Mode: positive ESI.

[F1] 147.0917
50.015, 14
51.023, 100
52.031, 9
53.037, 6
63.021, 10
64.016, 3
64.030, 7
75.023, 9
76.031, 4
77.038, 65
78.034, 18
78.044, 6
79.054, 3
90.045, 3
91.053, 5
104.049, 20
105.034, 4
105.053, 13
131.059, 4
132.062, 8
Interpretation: Likely Dimethylbenzimidazole, Cc1cc2nc[nH]c2cc1C (C9H10N2, [M+H]+). Retention time: 88 s.
Peaks: 51.023 = C4H3+ | 53.037 = C4H5+ | 63.021 = C5H3+ | 77.038 = C6H5+ phenyl | 78.034 = C5H4N+ | 91.053 = C7H7+ | 104.049 = C7H6N+
Possible structures for C9H10N2 [M+H]+ (probability): Dimethylbenzimidazole, Cc1cc2nc[nH]c2cc1C, p=0.71 | something else, p=0.29

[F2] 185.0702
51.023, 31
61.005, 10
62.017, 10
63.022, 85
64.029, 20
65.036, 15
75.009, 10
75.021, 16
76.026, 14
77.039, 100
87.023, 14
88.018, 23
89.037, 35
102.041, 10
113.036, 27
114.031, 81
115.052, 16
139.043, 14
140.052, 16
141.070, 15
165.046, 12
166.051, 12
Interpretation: C11H9N2O+; most likely C11H8N2O as [M+H]+. No structure assigned. This scan alone may not settle the call. Retention time: 92 s.
Peaks: 51.023 = C4H3+ | 63.022 = C5H3+ | 77.039 = C6H5+

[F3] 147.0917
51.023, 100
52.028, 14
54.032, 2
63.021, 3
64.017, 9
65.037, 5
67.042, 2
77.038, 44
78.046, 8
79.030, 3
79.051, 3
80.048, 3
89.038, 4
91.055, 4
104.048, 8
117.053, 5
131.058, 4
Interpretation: Likely Dimethylbenzimidazole, Cc1cc2nc[nH]c2cc1C (C9H10N2, [M+H]+). Retention time: 89 s.
Peaks: 51.023 = C4H3+ | 64.017 = C4H2N+ | 65.037 = C5H5+ | 77.038 = C6H5+ phenyl | 89.038 = C7H5+ | 104.048 = C7H6N+
Possible structures for C9H10N2 [M+H]+ (probability): Dimethylbenzimidazole, Cc1cc2nc[nH]c2cc1C, p=0.72 | something else, p=0.28

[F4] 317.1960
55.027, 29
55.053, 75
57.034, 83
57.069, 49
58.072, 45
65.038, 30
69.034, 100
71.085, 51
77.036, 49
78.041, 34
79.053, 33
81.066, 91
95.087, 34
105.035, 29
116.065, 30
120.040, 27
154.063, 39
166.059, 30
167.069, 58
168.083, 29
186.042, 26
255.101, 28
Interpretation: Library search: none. No formula scored well. By mass alone: 95.087 C7H11+, 71.085 C5H11+, 57.069 C4H9+, 57.034 C3H5O+, 55.053 C4H7+, 55.027 C2H3N2+. Retention time: 90 s.

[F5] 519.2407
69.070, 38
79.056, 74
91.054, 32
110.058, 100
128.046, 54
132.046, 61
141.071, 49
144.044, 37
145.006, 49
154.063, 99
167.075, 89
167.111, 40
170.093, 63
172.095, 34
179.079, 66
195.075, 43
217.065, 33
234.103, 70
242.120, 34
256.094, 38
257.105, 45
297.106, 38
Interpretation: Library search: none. No formula scored well. By mass alone: 79.056 C6H7+, 69.070 C5H9+. Retention time: 91 s.

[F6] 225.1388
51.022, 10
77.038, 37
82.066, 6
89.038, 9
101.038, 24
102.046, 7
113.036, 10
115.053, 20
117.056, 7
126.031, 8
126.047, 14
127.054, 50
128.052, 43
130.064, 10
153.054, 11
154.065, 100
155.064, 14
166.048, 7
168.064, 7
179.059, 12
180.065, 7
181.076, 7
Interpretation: C15H17N2+; most likely C15H16N2 as [M+H]+. No structure assigned. Retention time: 86 s.
Peaks: 51.022 = C4H3+ | 77.038 = C6H5+ | 82.066 = C5H8N+ | 89.038 = C7H5+ | 101.038 = C8H5+ | 115.053 = C9H7+ | 127.054 = C10H7+ | 130.064 = C9H8N+ | 154.065 = C11H8N+ | 181.076 = C12H9N2+
Possible structures for C15H16N2 [M+H]+ (probability): 1-butyl-9H-pyrido[3,4-b]indole, CCCCc1nccc2c1[nH]c1ccccc12, p=0.23 | 1-(2-methylpropyl)-9H-pyrido[3,4-b]indole, CC(C)Cc1nccc2c1[nH]c1ccccc12, p=0.17 | something else, p=0.60

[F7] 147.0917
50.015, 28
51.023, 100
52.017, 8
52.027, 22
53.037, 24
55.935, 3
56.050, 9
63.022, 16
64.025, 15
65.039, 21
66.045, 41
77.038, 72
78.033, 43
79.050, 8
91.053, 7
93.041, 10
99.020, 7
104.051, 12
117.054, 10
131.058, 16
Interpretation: [M+H]+ of C9H10N2; best candidate, uncertain: Dimethylbenzimidazole, Cc1cc2nc[nH]c2cc1C. Retention time: 90 s.
Peaks: 51.023 = C4H3+ | 53.037 = C4H5+ | 56.050 = C3H6N+ | 63.022 = C5H3+ | 65.039 = C5H5+ | 77.038 = C6H5+ | 78.033 = C5H4N+ | 91.053 = C7H7+ | 104.051 = C7H6N+ | 131.058 = C8H7N2+
Possible structures for C9H10N2 [M+H]+ (probability): Dimethylbenzimidazole, Cc1cc2nc[nH]c2cc1C, p=0.51 | 1,3-Dimethylpyrrolo[1,2-a]pyrazine, Cc1cn2cccc2c(C)n1, p=0.06 | 3,4-Dimethylpyrrolo[1,2-a]pyrazine, Cc1ncc2cccn2c1C, p=0.05 | something else, p=0.38

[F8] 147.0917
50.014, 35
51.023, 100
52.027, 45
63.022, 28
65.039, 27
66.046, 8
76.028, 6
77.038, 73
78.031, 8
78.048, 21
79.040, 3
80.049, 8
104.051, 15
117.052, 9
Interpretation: [M+H]+ of C9H10N2; best candidate, uncertain: Dimethylbenzimidazole, Cc1cc2nc[nH]c2cc1C. Retention time: 89 s.
Peaks: 51.023 = C4H3+ | 63.022 = C5H3+ | 65.039 = C5H5+ | 77.038 = C6H5+ | 80.049 = C5H6N+
Possible structures for C9H10N2 [M+H]+ (probability): Dimethylbenzimidazole, Cc1cc2nc[nH]c2cc1C, p=0.51 | 1,3-Dimethylpyrrolo[1,2-a]pyrazine, Cc1cn2cccc2c(C)n1, p=0.06 | 3,4-Dimethylpyrrolo[1,2-a]pyrazine, Cc1ncc2cccn2c1C, p=0.05 | something else, p=0.38

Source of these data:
Source: Antarctic bacteria
MS platform: Agilent QTOF
Sample metadata: medium: M2
Data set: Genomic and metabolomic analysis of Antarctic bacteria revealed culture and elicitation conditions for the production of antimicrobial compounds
Tags: Metabolome, Antarctic, Bacteria
